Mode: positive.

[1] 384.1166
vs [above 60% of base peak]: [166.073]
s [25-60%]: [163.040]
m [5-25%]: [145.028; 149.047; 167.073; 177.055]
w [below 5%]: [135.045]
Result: Formula: undetermined. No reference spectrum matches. Observed at 1.3 min.

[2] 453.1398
vs [above 60% of base peak]: [139.040 [C7H7O3+]]
s [25-60%]: [123.045 [C7H7O2+]]
m [5-25%]: [140.043; 147.045 [C9H7O2+]; 165.055 [C9H9O3+]; 181.049; 207.065 [C11H11O4+]; 273.076 [C15H13O5+ (C6H12O6 lost)]; 291.086]
w [below 5%]: [85.030; 151.039 [C8H7O3+]; 205.051 [C11H9O4+]]
Result: [M+H]+ of C21H24O11; a weak lead is Catechin 7-O-glucopyranoside, OCC1OC(Oc2cc(O)c3c(c2)OC(c2ccc(O)c(O)c2)C(O)C3)C(O)C(O)C1O or something close to it. (p = 0.50). Observed at 1.3 min.
Candidates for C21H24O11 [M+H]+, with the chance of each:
50% Catechin 7-O-glucopyranoside, OCC1OC(Oc2cc(O)c3c(c2)OC(c2ccc(O)c(O)c2)C(O)C3)C(O)C(O)C1O
17% Catechin-5-O-glucoside, OCC1OC(Oc2cc(O)cc3c2CC(O)C(c2ccc(O)c(O)c2)O3)C(O)C(O)C1O
7% Catechin 4'-O-glucopyranoside, OCC1OC(Oc2ccc(C3Oc4cc(O)cc(O)c4CC3O)cc2O)C(O)C(O)C1O
5% Catechin 3'-glucoside, OCC1OC(Oc2cc(C3Oc4cc(O)cc(O)c4CC3O)ccc2O)C(O)C(O)C1O
21% something else

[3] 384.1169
vs [above 60% of base peak]: [166.074 [C8H10N2O2+•]]
m [5-25%]: [149.046; 163.041; 167.072 [C10H10NNa+•]; 173.131]
w [below 5%]: [145.030 [C9H5O2+]; 177.055 [C10H9O3+]]
Result: Best ion formula, uncertain: C17H19N3NaO6+. This ion alone may not settle the call. (p = 0.58). Observed at 1.2 min.

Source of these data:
Source given for the study: food metagenome
Instrument: maXis
Sample: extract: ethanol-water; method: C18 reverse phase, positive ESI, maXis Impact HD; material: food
Project: GFOP - Food - Plate1-26;28
Keywords: Food, Global FoodOmics, GFOP, Beverage
